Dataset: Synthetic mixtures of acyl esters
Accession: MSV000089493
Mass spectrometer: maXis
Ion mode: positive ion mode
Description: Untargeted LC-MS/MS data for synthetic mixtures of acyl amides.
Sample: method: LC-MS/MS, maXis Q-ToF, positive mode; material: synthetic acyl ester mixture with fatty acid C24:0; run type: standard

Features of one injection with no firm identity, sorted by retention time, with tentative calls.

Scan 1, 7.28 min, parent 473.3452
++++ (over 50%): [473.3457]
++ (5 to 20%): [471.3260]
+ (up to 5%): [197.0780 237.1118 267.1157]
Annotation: Tentative composition C24H50NaO7+. This scan alone may not settle the call.

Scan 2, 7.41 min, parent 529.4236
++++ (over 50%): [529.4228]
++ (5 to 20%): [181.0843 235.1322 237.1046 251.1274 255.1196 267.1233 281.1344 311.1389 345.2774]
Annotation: Ion formula C32H58NaO4+; adduct and structure open. Another ion of the same compound would help confirm this.

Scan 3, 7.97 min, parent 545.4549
++++ (over 50%): [545.4543 [C33H62NaO4+ precursor]]
++ (5 to 20%): [347.2925 361.3070 [C22H42NaO2+]]
+ (up to 5%): [181.0813 195.0999 209.0757 221.1518 [C12H22NaO2+] 348.2961 503.4078 [C30H56NaO4+ (loss of C3H6)] 504.4039]
Annotation: Tentative composition C33H62NaO4+. This scan alone may not settle the call. Estimated probability 0.83.

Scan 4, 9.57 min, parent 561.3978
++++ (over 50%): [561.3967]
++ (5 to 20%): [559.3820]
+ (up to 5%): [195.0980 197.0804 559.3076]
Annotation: Tentative composition C28H58NaO9+.
